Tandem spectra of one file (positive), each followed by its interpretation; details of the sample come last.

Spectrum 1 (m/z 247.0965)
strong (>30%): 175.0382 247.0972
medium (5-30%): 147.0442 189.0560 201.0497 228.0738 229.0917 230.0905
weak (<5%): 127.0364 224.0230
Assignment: Ion C14H15O4+, likely [M+H]+ of C14H14O4; structure open. Class: Coumarins and derivatives. RT = 3.3 min.
Peaks: m/z 247.0972 C14H15O4+ precursor; m/z 189.0560 C11H9O3+ (loss of C3H6O); m/z 175.0382 C10H7O3+ (loss of C4H8O); m/z 147.0442 C9H7O2+
Ranked candidates for C14H14O4 [M+H]+: CC1(C)Oc2ccc3ccc(=O)oc3c2CC1O (14%); 7-hydroxy-8-(4-hydroxy-3-methylbut-2-enyl)chromen-2-one, CC(=CCc1c(O)ccc2ccc(=O)oc12)CO (9%); columbianetin, CC(C)(O)C1Cc2c(ccc3ccc(=O)oc23)O1 (4%); something else (73%)

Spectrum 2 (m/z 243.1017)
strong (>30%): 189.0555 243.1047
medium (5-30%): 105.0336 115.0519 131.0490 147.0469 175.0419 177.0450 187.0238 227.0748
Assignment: Ranked ion formulas (unconfirmed): C15H15O3+, score 0.39. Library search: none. RT = 3.3 min

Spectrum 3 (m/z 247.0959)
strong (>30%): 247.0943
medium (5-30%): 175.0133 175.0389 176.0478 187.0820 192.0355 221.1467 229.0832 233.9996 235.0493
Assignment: Best ion formula, uncertain: C14H15O4+. RT = 3.3 min

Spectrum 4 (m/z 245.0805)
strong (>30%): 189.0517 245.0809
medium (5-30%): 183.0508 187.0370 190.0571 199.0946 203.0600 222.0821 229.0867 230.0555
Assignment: The ion is C14H13O4+. This scan alone may not settle the call. RT = 3.4 min

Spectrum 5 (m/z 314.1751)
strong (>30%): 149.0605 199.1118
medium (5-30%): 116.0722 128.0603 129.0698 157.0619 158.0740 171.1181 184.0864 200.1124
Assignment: Best ion formula, uncertain: C19H24NO3+. RT = 3.4 min.
Peaks: m/z 199.1118 C14H15O+; m/z 171.1181 C13H15+; m/z 149.0605 C9H9O2+; m/z 129.0698 C10H9+

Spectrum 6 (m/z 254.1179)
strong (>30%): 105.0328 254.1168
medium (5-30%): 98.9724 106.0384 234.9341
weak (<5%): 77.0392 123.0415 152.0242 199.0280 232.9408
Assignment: The ion is C16H16NO2+. This scan alone may not settle the call. RT = 3.5 min.
Peaks: m/z 254.1168 C16H16NO2+ precursor; m/z 105.0328 C7H5O+; m/z 77.0392 C6H5+

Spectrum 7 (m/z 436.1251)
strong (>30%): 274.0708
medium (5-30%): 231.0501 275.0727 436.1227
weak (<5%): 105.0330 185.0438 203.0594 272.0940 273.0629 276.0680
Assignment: Ion C20H22NO10+, likely [M+H]+ of C20H21NO10; structure open. RT = 3.5 min.
Peaks: m/z 436.1227 C20H22NO10+ precursor; m/z 274.0708 C14H12NO5+; m/z 231.0501 C9H11O7+

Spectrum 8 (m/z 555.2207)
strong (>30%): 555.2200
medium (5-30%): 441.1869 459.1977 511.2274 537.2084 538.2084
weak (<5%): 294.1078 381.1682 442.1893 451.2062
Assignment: Best ion formula, uncertain: C28H36NaO10+. RT = 3.5 min.
Peaks: m/z 555.2200 C28H36NaO10+ precursor; m/z 537.2084 C28H34NaO9+ (loss of H2O); m/z 511.2274 C27H36NaO8+ (loss of CO2); m/z 451.2062 C25H32NaO6+

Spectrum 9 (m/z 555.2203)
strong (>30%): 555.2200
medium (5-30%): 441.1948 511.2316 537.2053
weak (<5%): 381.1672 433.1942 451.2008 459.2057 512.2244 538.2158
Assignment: Best ion formula, uncertain: C28H36NaO10+. This scan alone may not settle the call. RT = 3.5 min

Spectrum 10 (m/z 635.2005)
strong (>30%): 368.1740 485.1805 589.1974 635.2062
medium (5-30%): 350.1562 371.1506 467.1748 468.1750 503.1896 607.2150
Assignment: Precursor loses CH2O2 to 589.1974. No formula scored well. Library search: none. RT = 3.5 min

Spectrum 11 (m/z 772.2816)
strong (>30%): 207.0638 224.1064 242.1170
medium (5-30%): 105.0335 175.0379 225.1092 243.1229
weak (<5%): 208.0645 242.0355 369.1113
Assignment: Best ion formula, uncertain: C38H46NO16+. RT = 3.6 min.
Peaks: m/z 242.1170 C15H16NO2+; m/z 224.1064 C15H14NO+; m/z 207.0638 C11H11O4+; m/z 175.0379 C10H7O3+; m/z 105.0335 C7H5O+

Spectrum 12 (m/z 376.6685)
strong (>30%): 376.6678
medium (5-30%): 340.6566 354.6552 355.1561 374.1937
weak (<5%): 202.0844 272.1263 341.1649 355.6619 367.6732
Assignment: Reads as inorganic or metal-containing ion. This scan alone may not settle the call. RT = 3.6 min

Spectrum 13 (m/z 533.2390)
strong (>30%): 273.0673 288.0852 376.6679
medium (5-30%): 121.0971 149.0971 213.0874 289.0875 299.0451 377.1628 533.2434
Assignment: The ion is C28H37O10+. This scan alone may not settle the call. Some main peaks are unassigned, so the spectrum may be mixed. RT = 3.6 min

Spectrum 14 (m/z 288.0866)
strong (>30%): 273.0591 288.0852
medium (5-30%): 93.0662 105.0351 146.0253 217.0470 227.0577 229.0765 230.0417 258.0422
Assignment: Best ion formula, uncertain: C15H14NO5+. RT = 3.7 min

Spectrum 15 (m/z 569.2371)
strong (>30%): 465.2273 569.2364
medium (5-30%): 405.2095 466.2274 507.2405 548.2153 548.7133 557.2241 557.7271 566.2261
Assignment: Best ion formula, uncertain: C29H38NaO10+. This ion alone may not settle the call. RT = 3.7 min

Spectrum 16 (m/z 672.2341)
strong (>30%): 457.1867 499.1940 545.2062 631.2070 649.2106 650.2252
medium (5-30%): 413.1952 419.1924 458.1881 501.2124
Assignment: No formula scored well. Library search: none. RT = 3.7 min

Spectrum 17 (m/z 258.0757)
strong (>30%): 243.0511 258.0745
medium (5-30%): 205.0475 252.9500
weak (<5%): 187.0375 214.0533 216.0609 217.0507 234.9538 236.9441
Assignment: Best ion formula, uncertain: C14H12NO4+. This scan alone may not settle the call. RT = 3.7 min.
Peaks: m/z 258.0745 C14H12NO4+ precursor; m/z 217.0507 C12H9O4+ (loss of C2H3N); m/z 205.0475 C11H9O4+ (loss of C3H3N); m/z 187.0375 C11H7O3+ (loss of C3H5NO)

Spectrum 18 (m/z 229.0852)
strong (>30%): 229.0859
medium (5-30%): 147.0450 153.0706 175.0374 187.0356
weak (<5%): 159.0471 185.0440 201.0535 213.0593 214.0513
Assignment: The ion is C14H13O3+. RT = 3.8 min

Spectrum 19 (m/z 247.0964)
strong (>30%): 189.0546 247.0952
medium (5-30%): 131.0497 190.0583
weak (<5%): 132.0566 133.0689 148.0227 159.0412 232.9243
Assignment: Ion C14H15O4+, likely [M+H]+ of C14H14O4; structure open. This scan alone may not settle the call. RT = 3.8 min.
Peaks: m/z 247.0952 C14H15O4+ precursor; m/z 189.0546 C11H9O3+ (loss of C3H6O); m/z 131.0497 C9H7O+
Ranked candidates for C14H14O4 [M+H]+: Diallyl phthalate, C=CCOC(=O)c1ccccc1C(=O)OCC=C (18%); 7-methoxy-8-(3-oxobutyl)chromen-2-one, COc1ccc2ccc(=O)oc2c1CCC(C)=O (7%); 8-methoxy-3-methylidene-4-(2-oxopropyl)-4H-chromen-2-one, C=C1C(=O)Oc2c(OC)cccc2C1CC(C)=O (3%); something else (72%)

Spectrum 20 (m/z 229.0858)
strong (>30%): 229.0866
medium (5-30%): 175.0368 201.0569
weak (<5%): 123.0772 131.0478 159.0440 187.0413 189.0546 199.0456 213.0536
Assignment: Ion C14H13O3+, likely [M+H]+ of C14H12O3; structure open. RT = 3.8 min

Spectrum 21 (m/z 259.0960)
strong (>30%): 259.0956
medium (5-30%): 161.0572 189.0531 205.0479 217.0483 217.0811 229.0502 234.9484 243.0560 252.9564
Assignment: Best ion formula, uncertain: C15H15O4+. RT = 3.8 min.
Peaks: m/z 259.0956 C15H15O4+ precursor; m/z 229.0502 C13H9O4+ (loss of C2H6); m/z 217.0483 C12H9O4+ (loss of C3H6); m/z 205.0479 C11H9O4+ (loss of C4H6); m/z 189.0531 C11H9O3+ (loss of C4H6O)
Ranked candidates for C15H14O4 [M+H]+: Ptaeroxylin, CC1=CCc2c(cc3oc(C)cc(=O)c3c2O)OC1 (14%); something else (86%)

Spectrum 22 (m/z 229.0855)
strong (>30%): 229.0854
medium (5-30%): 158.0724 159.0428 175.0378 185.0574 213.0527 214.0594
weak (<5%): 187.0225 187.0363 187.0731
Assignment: The ion is C14H13O3+. RT = 3.8 min

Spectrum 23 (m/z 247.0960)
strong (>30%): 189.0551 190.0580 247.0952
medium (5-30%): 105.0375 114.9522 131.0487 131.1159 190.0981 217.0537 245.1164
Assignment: Best ion formula, uncertain: C14H15O4+. RT = 3.8 min.
Peaks: m/z 247.0952 C14H15O4+ precursor; m/z 189.0551 C11H9O3+ (loss of C3H6O); m/z 131.0487 C9H7O+
Ranked candidates for C14H14O4 [M+H]+: Diallyl phthalate, C=CCOC(=O)c1ccccc1C(=O)OCC=C (25%); bis(prop-2-enyl) benzene-1,4-dicarboxylate, C=CCOC(=O)c1ccc(C(=O)OCC=C)cc1 (4%); something else (71%)

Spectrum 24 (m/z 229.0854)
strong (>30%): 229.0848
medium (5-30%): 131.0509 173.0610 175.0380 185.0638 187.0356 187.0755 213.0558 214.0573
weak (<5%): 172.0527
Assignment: The ion is C14H13O3+. RT = 3.8 min

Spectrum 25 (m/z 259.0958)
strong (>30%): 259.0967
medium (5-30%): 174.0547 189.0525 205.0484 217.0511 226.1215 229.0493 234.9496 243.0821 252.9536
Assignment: Ion C15H15O4+, likely [M+H]+ of C15H14O4; structure open. RT = 3.8 min

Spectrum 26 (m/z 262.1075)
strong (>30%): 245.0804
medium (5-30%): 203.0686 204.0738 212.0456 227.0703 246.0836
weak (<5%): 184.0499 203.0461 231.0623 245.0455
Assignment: Best ion formula, uncertain: C14H16NO4+. This ion alone may not settle the call. RT = 3.9 min.
Peaks: m/z 245.0804 C14H13O4+ (loss of NH3); m/z 227.0703 C14H11O3+ (loss of H2O + NH3); m/z 203.0686 C12H11O3+ (loss of C2H5NO)

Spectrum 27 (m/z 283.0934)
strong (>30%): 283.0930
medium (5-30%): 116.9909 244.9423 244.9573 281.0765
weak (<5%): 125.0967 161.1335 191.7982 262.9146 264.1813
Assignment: The ion is C15H16NaO4+. This ion alone may not settle the call. RT = 3.9 min

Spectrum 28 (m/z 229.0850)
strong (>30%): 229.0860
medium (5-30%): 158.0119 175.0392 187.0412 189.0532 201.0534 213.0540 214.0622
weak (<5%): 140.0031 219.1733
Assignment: Best ion formula, uncertain: C14H13O3+. RT = 4.0 min

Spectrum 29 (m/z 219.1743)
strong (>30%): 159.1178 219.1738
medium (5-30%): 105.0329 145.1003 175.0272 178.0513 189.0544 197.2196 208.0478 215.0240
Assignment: Best ion formula, uncertain: C15H23O+. RT = 4.0 min

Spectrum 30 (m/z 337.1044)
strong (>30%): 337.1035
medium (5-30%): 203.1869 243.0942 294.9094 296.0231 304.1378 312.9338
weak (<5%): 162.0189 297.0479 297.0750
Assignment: Best ion formula, uncertain: C18H18NaO5+. This scan alone may not settle the call. RT = 4.0 min

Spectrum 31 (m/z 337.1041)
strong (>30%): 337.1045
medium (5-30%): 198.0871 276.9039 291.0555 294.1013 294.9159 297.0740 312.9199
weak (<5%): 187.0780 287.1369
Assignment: Best ion formula, uncertain: C18H18NaO5+. This scan alone may not settle the call. RT = 4.0 min

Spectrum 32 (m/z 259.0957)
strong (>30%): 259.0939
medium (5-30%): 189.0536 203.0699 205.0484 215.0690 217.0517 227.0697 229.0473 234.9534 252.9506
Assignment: The ion is C15H15O4+. RT = 4.0 min

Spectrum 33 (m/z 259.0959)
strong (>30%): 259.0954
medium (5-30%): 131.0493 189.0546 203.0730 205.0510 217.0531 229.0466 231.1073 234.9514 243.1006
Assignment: Ion C15H15O4+, likely [M+H]+ of C15H14O4; structure open. RT = 4.0 min

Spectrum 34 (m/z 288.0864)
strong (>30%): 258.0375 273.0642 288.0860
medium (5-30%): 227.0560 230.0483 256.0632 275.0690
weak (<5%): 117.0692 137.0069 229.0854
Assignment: Best ion formula, uncertain: C15H14NO5+. RT = 4.0 min.
Peaks: m/z 288.0860 C15H14NO5+ precursor; m/z 258.0375 C13H8NO5+ (loss of C2H6); m/z 229.0854 C14H13O3+ (loss of CHNO2); m/z 117.0692 C9H9+
Ranked candidates for C15H13NO5 [M+H]+: Citrusinine II, COc1c(O)cc(O)c2c(=O)c3cccc(O)c3n(C)c12 (36%); Grandisine III, COc1c(O)ccc2c(=O)c3c(O)cc(O)cc3n(C)c12 (5%); something else (59%)

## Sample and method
Species: Citrus sinensis
Instrument: maXis 4G
Preparation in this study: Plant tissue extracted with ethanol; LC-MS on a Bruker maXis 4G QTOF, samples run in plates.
Hlb disease rating: 3.5
Health: Sick
Material: Roots
Strain: Parson Brown
Genotype: rootstock: Sour Orange
Project: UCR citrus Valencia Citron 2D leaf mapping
